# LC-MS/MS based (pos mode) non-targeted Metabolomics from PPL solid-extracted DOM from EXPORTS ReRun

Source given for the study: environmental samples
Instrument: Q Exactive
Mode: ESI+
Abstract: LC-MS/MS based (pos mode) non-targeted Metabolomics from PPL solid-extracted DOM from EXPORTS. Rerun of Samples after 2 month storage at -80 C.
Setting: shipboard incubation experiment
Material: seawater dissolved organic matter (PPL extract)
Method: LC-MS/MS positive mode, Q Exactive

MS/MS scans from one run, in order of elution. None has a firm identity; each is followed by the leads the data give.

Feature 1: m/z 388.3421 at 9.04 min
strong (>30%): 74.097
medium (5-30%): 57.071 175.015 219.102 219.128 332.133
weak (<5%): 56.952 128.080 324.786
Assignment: Tentative composition C22H46NO4+.
Peak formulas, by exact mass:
74.097 C4H12N+
57.071 C4H9+

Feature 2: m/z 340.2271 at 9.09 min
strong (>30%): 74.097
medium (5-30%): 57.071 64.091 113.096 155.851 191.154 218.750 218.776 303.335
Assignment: Tentative composition C22H30NO2+. A better scan would help confirm this.
Peak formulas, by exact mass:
113.096 C7H13O+
74.097 C4H12N+
57.071 C4H9+

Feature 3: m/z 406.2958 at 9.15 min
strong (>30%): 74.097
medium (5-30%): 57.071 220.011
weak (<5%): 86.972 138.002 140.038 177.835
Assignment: Tentative composition C24H40NO4+. A better scan would help confirm this.
Peak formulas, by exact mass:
74.097 C4H12N+
57.071 C4H9+

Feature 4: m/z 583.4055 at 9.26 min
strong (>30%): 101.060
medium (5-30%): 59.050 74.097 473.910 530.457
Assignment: Fragments with one fitting formula: 101.060 C5H9O2+, 74.097 C4H12N+, 59.050 C3H7O+.

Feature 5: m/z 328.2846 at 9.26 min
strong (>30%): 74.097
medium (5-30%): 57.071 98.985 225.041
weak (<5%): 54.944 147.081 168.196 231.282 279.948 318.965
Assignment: Tentative composition C19H38NO3+. This ion alone may not settle the call.
Peak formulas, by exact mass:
147.081 C10H11O+
74.097 C4H12N+
57.071 C4H9+

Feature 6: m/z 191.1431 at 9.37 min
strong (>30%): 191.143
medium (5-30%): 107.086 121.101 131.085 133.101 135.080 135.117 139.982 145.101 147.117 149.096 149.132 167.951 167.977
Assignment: The ion is C13H19O+.
Peak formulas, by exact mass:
191.143 precursor
149.132 C11H17+ (C2H2O lost)
149.096 C10H13O+ (C3H6 lost)
147.117 C11H15+ (C2H4O lost)
145.101 C11H13+ (C2H6O lost)
135.117 C10H15+ (C3H4O lost)
135.080 C9H11O+ (C4H8 lost)
133.101 C10H13+ (C3H6O lost)
131.085 C10H11+ (C3H8O lost)
121.101 C9H13+ (C4H6O lost)
107.086 C8H11+ (C5H8O lost)

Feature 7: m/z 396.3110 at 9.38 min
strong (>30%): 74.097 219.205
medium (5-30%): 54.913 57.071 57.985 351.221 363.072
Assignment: Tentative composition C23H42NO4+.
Peak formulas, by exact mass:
74.097 C4H12N+
57.071 C4H9+

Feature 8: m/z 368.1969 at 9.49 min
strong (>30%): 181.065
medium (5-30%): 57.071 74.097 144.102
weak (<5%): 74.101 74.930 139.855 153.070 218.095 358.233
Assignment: Tentative composition C21H26N3O3+.
Peak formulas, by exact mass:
181.065 C13H9O+
153.070 C12H9+
144.102 C7H14NO2+
74.097 C4H12N+
57.071 C4H9+

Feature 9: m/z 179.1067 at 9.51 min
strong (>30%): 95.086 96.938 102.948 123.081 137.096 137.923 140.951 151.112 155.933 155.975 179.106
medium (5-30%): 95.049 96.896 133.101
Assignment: Likely formula C11H14O2 ([M+H]+, ion C11H15O2+).

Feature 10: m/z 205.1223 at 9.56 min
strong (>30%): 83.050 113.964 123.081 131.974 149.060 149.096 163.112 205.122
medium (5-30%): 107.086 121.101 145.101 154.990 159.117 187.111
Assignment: The ion is C13H17O2+.
Peak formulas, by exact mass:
205.122 precursor
187.111 C13H15O+ (H2O lost)
163.112 C11H15O+ (C2H2O lost)
159.117 C12H15+ (CH2O2 lost)
149.096 C10H13O+ (C3H4O lost)
149.060 C9H9O2+ (C4H8 lost)
145.101 C11H13+ (C2H4O2 lost)
123.081 C8H11O+ (C5H6O lost)
121.101 C9H13+ (C4H4O2 lost)
107.086 C8H11+ (C5H6O2 lost)
83.050 C5H7O+

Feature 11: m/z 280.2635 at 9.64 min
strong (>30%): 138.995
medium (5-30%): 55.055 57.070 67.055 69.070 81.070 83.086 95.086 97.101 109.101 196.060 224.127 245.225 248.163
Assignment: The ion is C18H34NO+.

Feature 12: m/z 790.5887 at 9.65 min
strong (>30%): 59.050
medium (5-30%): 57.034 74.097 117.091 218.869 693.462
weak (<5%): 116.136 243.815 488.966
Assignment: [M+NH4]+ of C39H80O14, probably CC(O)COC(C)COC(C)COC(C)COC(C)COC(C)COC(C)COC(C)COC(C)COC(C)COC(C)COC(C)COC(C)CO.
Peak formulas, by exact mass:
117.091 C6H13O2+
59.050 C3H7O+
57.034 C3H5O+
Ranked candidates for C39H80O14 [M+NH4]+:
CC(O)COC(C)COC(C)COC(C)COC(C)COC(C)COC(C)COC(C)COC(C)COC(C)COC(C)COC(C)COC(C)CO, p=0.73
none of these, p=0.27

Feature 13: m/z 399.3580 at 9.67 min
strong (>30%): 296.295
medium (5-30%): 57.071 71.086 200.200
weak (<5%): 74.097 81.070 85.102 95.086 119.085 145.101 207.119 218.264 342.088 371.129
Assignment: [M+H]+ of C23H46N2O3; probably pendecamaine, CCCCCCCCCCCCCCCC(=O)NCCC[N+](C)(C)CC(=O)[O-] or a near isomer.
Peak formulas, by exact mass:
296.295 C19H38NO+
74.097 C4H12N+
71.086 C5H11+
57.071 C4H9+
Ranked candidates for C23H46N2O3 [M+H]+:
pendecamaine, CCCCCCCCCCCCCCCC(=O)NCCC[N+](C)(C)CC(=O)[O-], p=0.79
none of these, p=0.21

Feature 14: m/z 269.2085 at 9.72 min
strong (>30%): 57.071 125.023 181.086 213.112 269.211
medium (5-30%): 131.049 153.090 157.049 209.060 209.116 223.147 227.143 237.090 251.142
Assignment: No annotation.

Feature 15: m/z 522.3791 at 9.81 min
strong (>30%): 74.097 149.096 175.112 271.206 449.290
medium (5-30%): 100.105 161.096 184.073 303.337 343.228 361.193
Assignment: Tentative composition C30H52NO6+.
Peak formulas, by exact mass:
271.206 C19H27O+
184.073 C9H12O4+•
175.112 C12H15O+
161.096 C11H13O+
149.096 C10H13O+
74.097 C4H12N+

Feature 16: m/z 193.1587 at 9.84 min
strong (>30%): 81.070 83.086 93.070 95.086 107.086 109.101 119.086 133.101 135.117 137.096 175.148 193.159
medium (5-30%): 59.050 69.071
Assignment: Likely formula C13H20O ([M+H]+, ion C13H21O+).
Peak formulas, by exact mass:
193.159 precursor
175.148 C13H19+ (H2O lost)
137.096 C9H13O+ (C4H8 lost)
135.117 C10H15+ (C3H6O lost)
133.101 C10H13+ (C3H8O lost)
119.086 C9H11+ (C4H10O lost)
109.101 C8H13+ (C5H8O lost)
107.086 C8H11+ (C5H10O lost)
95.086 C7H11+ (C6H10O lost)
93.070 C7H9+
83.086 C6H11+
81.070 C6H9+
69.071 C5H9+
59.050 C3H7O+
Ranked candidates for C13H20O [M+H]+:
beta-ionone, CC(=O)C=CC1=C(C)CCCC1(C)C, p=0.29
2-methyl-3-(2,6,6-trimethylcyclohex-2-en-1-yl)prop-2-enal, CC(C=O)=CC1C(C)=CCCC1(C)C, p=0.04
3a,6-dimethyl-6a-propan-2-yl-3,4-dihydro-1H-pentalen-2-one, CC1=CCC2(C)CC(=O)CC12C(C)C, p=0.04
CC(C)=C1CCC2(C)CC(=O)CC12C, p=0.03
none of these, p=0.60

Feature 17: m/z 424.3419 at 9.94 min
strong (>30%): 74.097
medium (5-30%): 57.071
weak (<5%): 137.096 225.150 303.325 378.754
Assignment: Tentative composition C25H46NO4+.
Peak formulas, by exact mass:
74.097 C4H12N+
57.071 C4H9+

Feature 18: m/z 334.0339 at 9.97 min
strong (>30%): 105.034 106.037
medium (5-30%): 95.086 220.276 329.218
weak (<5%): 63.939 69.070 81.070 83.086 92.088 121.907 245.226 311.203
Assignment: Candidate ion formulas, none certain: C10H12N3O8S+ (63% of fragment height). If right, neutral C10H11N3O8S, [M+H]+. If C10H12N3O8S+: peaks explained: 105.034 C7H5O+, 95.086 C7H11+.

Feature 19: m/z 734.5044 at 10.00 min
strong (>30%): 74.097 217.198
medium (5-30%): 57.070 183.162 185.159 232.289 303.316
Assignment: Fragments with one fitting formula: 74.097 C4H12N+, 57.070 C4H9+.

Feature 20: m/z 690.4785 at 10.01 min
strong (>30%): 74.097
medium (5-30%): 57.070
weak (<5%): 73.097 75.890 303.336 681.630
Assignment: Fragments with one fitting formula: 74.097 C4H12N+, 57.070 C4H9+. Candidate ion formulas, none certain: C36H68NO11+ (66% of fragment height).

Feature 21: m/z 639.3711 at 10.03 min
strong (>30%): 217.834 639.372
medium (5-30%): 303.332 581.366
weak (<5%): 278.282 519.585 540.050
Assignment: The ion is C32H56NaO11+. This ion alone may not settle the call.

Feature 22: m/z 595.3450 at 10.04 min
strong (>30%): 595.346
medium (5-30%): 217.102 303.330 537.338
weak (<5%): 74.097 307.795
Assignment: The ion is C30H52NaO10+. This ion alone may not settle the call.

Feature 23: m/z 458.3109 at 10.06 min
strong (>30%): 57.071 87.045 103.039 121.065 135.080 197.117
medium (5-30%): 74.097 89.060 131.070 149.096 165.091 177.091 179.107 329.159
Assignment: Tentative composition C24H44NO7+.
Peak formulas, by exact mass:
329.159 C16H25O7+
197.117 C11H17O3+
179.107 C11H15O2+
177.091 C11H13O2+
165.091 C10H13O2+
149.096 C10H13O+
135.080 C9H11O+
131.070 C6H11O3+
121.065 C8H9O+
103.039 C4H7O3+
87.045 C4H7O2+
57.071 C4H9+

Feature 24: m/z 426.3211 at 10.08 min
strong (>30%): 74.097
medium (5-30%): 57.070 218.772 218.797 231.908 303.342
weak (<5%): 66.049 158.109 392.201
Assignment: Tentative composition C24H44NO5+.
Peak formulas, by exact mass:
74.097 C4H12N+
57.070 C4H9+

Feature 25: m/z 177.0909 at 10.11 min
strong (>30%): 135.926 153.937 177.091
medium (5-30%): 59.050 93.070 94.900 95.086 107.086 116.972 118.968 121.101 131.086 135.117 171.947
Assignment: The ion is C11H13O2+. Much of the strong signal is not assigned to this ion.

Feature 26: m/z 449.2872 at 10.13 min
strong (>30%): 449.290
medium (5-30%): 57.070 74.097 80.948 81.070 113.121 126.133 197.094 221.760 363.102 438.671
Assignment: The ion is C24H42NaO6+. This ion alone may not settle the call.

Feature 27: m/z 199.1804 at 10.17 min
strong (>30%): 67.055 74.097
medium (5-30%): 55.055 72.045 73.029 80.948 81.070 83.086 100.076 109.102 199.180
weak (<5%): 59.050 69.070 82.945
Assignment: Likely formula C11H22N2O ([M+H]+, ion C11H23N2O+). Class: Organic carbonic acids and derivatives.
Peak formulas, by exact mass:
199.180 precursor
109.102 C8H13+ (C3H10N2O lost)
100.076 C5H10NO+ (C6H13N lost)
83.086 C6H11+
81.070 C6H9+
74.097 C4H12N+
72.045 C3H6NO+
67.055 C5H7+
55.055 C4H7+
Ranked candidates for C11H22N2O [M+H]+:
3-cyclohexyl-1,1-diethylurea, CCN(CC)C(=O)NC1CCCCC1, p=0.20
none of these, p=0.80

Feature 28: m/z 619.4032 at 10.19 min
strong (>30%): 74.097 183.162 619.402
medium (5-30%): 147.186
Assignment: The ion is C30H60NaO11+. This ion alone may not settle the call. Much of the strong signal is not assigned to this ion.

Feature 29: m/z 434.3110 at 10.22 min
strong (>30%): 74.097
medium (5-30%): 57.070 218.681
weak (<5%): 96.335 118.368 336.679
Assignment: Tentative composition C22H44NO7+.
Peak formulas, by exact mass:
74.097 C4H12N+
57.070 C4H9+
